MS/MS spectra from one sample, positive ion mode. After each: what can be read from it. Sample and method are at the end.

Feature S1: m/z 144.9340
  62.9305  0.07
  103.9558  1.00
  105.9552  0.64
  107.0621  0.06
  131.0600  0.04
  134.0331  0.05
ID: Reads as inorganic or metal-containing ion. Elutes at 461 s.

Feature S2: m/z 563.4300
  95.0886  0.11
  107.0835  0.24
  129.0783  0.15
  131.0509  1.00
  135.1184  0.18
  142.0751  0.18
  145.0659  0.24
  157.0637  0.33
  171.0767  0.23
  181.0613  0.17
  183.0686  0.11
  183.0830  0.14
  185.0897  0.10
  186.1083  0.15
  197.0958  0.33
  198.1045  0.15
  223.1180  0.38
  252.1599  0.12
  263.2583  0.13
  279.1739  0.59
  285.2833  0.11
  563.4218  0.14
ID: Formula: undetermined. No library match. Elutes at 468 s.

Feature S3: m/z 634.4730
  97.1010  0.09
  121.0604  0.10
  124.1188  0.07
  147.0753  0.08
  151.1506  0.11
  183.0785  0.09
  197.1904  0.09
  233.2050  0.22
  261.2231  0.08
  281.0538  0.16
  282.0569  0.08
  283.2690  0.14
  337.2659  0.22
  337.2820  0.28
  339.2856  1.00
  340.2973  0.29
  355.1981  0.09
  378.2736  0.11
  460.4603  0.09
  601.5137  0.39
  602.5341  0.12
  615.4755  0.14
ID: Formula: undetermined. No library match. Elutes at 465 s.

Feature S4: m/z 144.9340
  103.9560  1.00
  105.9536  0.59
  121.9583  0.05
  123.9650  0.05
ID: Reads as inorganic or metal-containing ion. Elutes at 462 s.

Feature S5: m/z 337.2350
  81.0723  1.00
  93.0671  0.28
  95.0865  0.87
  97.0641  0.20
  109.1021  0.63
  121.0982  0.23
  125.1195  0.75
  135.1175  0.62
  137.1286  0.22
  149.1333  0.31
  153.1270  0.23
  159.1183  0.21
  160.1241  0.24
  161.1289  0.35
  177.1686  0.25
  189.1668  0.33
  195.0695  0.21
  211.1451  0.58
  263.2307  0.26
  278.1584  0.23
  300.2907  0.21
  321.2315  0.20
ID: Best ion formula, uncertain: C18H34NaO4+. The call may need more than this one scan. Elutes at 463 s.

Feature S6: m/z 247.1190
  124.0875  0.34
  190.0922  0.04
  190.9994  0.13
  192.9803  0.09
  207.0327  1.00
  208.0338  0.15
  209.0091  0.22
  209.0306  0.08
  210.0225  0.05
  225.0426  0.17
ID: Reads as siloxane background ion. Elutes at 460 s.

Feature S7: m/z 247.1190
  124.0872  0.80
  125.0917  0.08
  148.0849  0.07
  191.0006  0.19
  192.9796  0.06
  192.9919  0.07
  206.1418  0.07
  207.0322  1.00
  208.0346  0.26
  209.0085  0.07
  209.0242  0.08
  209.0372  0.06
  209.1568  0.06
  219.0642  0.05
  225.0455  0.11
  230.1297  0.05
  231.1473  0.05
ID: Reads as siloxane background ion. Elutes at 462 s.

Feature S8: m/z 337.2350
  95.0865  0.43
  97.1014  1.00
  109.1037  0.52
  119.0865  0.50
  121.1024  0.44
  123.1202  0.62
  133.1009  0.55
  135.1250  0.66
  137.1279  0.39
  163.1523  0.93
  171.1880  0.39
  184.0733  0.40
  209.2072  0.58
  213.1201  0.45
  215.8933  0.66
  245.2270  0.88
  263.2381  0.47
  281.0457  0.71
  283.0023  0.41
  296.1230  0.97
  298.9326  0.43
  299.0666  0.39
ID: Formula: undetermined. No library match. Elutes at 462 s.

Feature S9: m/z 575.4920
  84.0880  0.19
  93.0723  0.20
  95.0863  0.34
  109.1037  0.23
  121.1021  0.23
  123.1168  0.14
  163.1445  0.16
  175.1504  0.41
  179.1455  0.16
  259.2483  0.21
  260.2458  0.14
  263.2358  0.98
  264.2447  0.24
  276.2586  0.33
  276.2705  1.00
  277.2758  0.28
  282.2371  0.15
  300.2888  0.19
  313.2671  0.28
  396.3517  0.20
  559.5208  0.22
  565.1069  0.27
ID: Formula: undetermined. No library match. Elutes at 468 s.

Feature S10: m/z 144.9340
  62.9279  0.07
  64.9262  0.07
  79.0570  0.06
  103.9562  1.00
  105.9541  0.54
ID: Reads as inorganic or metal-containing ion. Elutes at 461 s.

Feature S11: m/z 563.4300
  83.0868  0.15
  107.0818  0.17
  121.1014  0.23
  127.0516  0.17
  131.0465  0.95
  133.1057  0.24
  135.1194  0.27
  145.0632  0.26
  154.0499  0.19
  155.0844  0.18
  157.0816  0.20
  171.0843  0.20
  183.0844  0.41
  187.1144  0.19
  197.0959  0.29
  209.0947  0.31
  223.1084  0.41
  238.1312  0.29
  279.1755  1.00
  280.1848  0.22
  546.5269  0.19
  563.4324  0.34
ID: Formula: undetermined. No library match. Elutes at 468 s.

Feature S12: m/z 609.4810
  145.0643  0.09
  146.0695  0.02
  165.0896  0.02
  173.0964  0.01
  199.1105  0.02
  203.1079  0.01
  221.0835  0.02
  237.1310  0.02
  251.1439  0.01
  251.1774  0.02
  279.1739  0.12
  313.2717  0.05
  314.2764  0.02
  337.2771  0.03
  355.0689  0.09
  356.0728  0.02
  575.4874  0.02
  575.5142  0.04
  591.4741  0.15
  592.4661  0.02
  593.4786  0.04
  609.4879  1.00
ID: Formula: undetermined. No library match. Elutes at 468 s.

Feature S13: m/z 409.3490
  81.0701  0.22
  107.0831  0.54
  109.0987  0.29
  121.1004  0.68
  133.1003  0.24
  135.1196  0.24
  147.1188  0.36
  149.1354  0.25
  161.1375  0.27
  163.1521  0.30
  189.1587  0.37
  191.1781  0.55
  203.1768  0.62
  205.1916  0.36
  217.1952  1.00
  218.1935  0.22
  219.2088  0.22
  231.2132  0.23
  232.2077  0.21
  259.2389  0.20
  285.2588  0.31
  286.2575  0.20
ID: Formula: undetermined. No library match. Elutes at 460 s.

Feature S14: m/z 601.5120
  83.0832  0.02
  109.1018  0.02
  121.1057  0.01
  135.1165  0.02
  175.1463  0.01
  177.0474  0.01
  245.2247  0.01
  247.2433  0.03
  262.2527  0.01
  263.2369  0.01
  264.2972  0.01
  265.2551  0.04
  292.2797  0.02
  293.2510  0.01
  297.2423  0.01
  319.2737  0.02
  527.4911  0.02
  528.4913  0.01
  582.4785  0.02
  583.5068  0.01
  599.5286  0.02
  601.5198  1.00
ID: Formula: undetermined. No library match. Elutes at 468 s.

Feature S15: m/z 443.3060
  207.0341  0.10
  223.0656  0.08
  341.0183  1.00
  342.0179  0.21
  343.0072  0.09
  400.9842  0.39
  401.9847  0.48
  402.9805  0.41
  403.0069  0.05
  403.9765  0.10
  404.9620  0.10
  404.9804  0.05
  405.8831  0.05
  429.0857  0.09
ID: Reads as siloxane background ion. A better scan would help confirm this. Elutes at 457 s.

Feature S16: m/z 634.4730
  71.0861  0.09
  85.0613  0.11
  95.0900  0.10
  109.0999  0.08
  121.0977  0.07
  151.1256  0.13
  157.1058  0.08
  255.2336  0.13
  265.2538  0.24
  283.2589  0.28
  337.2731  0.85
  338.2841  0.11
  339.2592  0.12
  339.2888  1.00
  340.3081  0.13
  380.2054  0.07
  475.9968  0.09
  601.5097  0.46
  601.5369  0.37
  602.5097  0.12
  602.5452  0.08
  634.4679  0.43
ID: Formula: undetermined. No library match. Elutes at 464 s.

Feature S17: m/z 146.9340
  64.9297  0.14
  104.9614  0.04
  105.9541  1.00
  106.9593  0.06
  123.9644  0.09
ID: Reads as inorganic or metal-containing ion. Elutes at 458 s.

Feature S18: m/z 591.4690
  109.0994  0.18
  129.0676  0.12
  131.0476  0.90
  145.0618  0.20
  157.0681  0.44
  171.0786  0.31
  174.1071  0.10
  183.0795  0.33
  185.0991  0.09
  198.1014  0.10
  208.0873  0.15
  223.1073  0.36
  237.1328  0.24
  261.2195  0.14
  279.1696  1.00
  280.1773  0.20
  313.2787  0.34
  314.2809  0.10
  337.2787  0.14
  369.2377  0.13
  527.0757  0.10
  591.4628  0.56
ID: Formula: undetermined. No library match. Elutes at 469 s.

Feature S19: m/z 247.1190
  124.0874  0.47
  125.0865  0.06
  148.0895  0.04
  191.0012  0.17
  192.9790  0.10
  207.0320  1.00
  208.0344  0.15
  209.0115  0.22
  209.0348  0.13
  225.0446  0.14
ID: Reads as siloxane background ion. Elutes at 460 s.

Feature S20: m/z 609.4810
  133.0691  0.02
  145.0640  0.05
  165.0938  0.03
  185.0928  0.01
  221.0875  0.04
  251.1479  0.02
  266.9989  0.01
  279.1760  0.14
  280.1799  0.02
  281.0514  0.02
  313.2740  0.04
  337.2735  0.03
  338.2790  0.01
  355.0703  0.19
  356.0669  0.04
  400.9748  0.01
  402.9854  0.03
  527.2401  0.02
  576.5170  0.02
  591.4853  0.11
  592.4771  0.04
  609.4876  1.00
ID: Formula: undetermined. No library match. Elutes at 467 s.

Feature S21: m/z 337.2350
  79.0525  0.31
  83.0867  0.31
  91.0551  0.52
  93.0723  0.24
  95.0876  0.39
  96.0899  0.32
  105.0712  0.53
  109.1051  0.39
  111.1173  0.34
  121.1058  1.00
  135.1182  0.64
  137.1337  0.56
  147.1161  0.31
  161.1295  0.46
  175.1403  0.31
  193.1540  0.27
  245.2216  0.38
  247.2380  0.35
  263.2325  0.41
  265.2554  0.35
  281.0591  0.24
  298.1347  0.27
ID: Formula: undetermined. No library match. Elutes at 464 s.

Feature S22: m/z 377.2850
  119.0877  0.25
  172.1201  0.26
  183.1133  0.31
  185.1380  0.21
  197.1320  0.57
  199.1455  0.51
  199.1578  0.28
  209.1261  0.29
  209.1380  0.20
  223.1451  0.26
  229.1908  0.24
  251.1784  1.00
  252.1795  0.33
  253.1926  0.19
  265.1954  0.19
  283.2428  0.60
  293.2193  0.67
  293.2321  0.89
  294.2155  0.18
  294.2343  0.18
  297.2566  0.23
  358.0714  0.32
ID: Best ion formula, uncertain: C27H37O+. Elutes at 471 s.

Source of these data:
Mass spectrometer: Xevo TQ MS
Sample metadata: run type: blank
Study: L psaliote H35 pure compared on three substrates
Keywords: Hyperparasite fungi
Accession: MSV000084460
